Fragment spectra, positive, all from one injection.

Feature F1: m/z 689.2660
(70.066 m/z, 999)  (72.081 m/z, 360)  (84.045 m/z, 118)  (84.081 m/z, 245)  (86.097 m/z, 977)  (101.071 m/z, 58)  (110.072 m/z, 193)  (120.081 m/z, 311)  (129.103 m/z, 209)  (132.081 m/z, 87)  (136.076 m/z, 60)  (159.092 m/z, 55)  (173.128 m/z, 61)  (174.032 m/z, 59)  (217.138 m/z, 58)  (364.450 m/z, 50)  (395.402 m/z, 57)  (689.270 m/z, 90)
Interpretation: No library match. Tentative formulas, best first: C32H41N4O13+ (85% of fragment height). Small ions: 159.092 C10H11N2+, 136.076 C8H10NO+, 132.081 C9H10N+, 120.081 C8H10N+, 110.072 C5H8N3+, 101.071 C4H9N2O+, 86.097 C5H12N+, 84.081 C5H10N+, 84.045 C4H6NO+, 72.081 C4H10N+, 70.066 C4H8N+. Commonly read as 120.081 (phenylalanine immonium), 110.072 (histidine immonium), 86.097 (leucine or isoleucine immonium), though other structures fit. Retention time: 216 s.

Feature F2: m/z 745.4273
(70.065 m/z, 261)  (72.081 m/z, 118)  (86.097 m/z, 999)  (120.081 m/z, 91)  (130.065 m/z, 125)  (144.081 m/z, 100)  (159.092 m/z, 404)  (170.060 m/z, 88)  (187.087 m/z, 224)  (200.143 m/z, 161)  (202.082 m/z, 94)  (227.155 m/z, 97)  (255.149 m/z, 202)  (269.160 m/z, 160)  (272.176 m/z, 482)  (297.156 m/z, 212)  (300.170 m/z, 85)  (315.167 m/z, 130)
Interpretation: Best ion formula, uncertain: C36H57N8O9+. Confidence 0.53. Retention time: 219 s.
Peak assignments: 70.065 C4H8N+; 72.081 C4H10N+; 86.097 C5H12N+; 120.081 C8H10N+; 130.065 C9H8N+; 144.081 C10H10N+; 159.092 C10H11N2+; 170.060 C11H8NO+; 187.087 C11H11N2O+; 200.143 C14H18N+; 202.082 C7H12N3O4+; 227.155 C15H19N2+; 255.149 C16H19N2O+; 272.176 C16H22N3O+; 300.170 C17H22N3O2+; 315.167 C13H23N4O5+

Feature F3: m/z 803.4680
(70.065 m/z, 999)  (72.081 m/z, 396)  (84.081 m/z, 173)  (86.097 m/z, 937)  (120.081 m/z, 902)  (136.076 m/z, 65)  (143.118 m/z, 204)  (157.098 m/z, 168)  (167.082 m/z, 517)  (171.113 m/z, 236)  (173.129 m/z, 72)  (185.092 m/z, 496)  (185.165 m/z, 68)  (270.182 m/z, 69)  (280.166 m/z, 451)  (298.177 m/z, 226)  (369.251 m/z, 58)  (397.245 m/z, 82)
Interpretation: Best ion formula, uncertain: C39H63N8O10+. Confidence 0.59. Retention time: 219 s.
Peak assignments: 70.065 C4H8N+; 72.081 C4H10N+; 84.081 C5H10N+; 86.097 C5H12N+; 120.081 C8H10N+; 136.076 C8H10NO+; 143.118 C7H15N2O+; 157.098 C7H13N2O2+; 167.082 C8H11N2O2+; 171.113 C8H15N2O2+; 173.129 C8H17N2O2+; 185.092 C8H13N2O3+; 185.165 C10H21N2O+; 270.182 C13H24N3O3+; 280.166 C14H22N3O3+

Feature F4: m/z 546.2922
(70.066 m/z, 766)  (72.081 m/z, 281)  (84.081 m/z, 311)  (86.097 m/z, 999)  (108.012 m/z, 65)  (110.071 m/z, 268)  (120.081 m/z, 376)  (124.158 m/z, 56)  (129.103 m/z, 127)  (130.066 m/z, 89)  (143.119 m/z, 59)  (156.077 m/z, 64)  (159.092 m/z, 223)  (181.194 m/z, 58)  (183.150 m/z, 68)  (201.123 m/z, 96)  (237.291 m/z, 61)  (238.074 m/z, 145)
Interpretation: Best ion formula, uncertain: C27H40N5O7+. Another ion of the same compound would help confirm this. Confidence 0.83. Retention time: 215 s.
Peak assignments: 70.066 C4H8N+; 72.081 C4H10N+; 84.081 C5H10N+; 86.097 C5H12N+; 110.071 C5H8N3+; 120.081 C8H10N+; 130.066 C9H8N+; 143.119 C7H15N2O+; 156.077 C6H10N3O2+; 159.092 C10H11N2+; 183.150 C10H19N2O+; 201.123 C9H17N2O3+; 238.074 C14H10N2O2+•

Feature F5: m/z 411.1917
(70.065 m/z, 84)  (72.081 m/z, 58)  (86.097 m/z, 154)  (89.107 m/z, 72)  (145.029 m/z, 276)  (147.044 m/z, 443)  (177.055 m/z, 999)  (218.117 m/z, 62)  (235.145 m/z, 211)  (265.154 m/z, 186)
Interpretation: Likely COc1cc(C=CC(=O)NCCCCNC(=O)C=Cc2ccc(O)cc2)ccc1O (C23H26N2O5, [M+H]+). Likely class: Cinnamic acids and derivatives. Confidence 0.72. Retention time: 212 s.
Peak assignments: 70.065 C4H8N+; 72.081 C4H10N+; 86.097 C5H12N+; 89.107 C4H13N2+; 145.029 C9H5O2+; 147.044 C9H7O2+ coumaroyl acylium; 177.055 C10H9O3+ feruloyl acylium; 218.117 C13H16NO2+ (*CCCCNC(=O)C=Cc1ccc(O)cc1); 235.145 C13H19N2O2+ (*NCCCCNC(=O)C=Cc1ccc(O)cc1); 265.154 C14H21N2O3+
Candidates for C23H26N2O5 [M+H]+, with the chance of each: COc1cc(C=CC(=O)NCCCCNC(=O)C=Cc2ccc(O)cc2)ccc1O: 72%; Coumaroyl feruloylputrescine, COc1cc(C=CC(=O)N(CCCCN)C(=O)C=Cc2ccc(O)cc2)ccc1O: 4%; other: 24%

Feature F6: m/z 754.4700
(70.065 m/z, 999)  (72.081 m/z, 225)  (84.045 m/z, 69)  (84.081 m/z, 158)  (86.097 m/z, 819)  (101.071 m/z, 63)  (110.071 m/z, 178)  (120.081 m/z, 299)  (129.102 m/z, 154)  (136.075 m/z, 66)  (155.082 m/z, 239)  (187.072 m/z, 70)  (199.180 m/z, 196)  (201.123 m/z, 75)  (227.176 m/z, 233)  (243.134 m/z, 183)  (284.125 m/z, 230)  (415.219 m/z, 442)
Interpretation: Likely formula C36H63N7O10 ([M+H]+, ion C36H64N7O10+). A better scan would help confirm this. Confidence 0.86. Retention time: 220 s.
Peak assignments: 70.065 C4H8N+; 72.081 C4H10N+; 84.045 C4H6NO+; 84.081 C5H10N+; 86.097 C5H12N+; 101.071 C4H9N2O+; 110.071 C5H8N3+; 120.081 C8H10N+; 136.075 C8H10NO+; 155.082 C7H11N2O2+; 187.072 C7H11N2O4+; 199.180 C11H23N2O+; 201.123 C9H17N2O3+; 227.176 C12H23N2O2+; 243.134 C11H19N2O4+; 284.125 C12H18N3O5+; 415.219 C18H31N4O7+

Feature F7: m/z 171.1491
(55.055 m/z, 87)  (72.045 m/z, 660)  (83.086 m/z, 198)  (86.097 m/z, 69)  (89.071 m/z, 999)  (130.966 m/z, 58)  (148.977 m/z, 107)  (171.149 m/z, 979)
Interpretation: Likely formula C9H18N2O ([M+H]+, ion C9H19N2O+). Confidence 0.89. Retention time: 214 s.
Peak assignments: 55.055 C4H7+; 72.045 C3H6NO+; 83.086 C6H11+; 86.097 C5H12N+; 89.071 C3H9N2O+; 171.149 C9H19N2O+ precursor
Candidates for C9H18N2O [M+H]+, with the chance of each: 3-Cyclohexyl-1,1-dimethylurea, CN(C)C(=O)NC1CCCCC1: 28%; other: 72%

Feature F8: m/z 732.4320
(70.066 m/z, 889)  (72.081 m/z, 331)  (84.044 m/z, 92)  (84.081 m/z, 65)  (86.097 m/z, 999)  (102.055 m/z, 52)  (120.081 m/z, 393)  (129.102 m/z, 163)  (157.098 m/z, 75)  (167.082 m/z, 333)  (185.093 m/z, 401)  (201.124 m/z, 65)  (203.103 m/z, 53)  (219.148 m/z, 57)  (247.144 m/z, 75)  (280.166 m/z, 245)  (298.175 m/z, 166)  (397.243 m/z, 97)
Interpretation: Likely formula C36H57N7O9 ([M+H]+, ion C36H58N7O9+). A better scan would help confirm this. Confidence 0.77. Retention time: 211 s.
Peak assignments: 70.066 C4H8N+; 72.081 C4H10N+; 84.044 C4H6NO+; 84.081 C5H10N+; 86.097 C5H12N+; 102.055 C4H8NO2+; 120.081 C8H10N+; 157.098 C7H13N2O2+; 167.082 C8H11N2O2+; 185.093 C8H13N2O3+; 201.124 C9H17N2O3+; 203.103 C8H15N2O4+; 247.144 C14H19N2O2+; 280.166 C14H22N3O3+; 397.243 C18H37O9+

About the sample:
Organism or sample type: Mus musculus
MS platform: Q Exactive
Study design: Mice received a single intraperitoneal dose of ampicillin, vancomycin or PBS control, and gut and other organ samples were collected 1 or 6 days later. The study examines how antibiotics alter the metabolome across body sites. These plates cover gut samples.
Run details: extract: methanol-water (1:1); material: ileum; method: reverse phase C18, positive ESI, Q Exactive
Dataset: ABX 3D Mouse Plates 1-16
Repository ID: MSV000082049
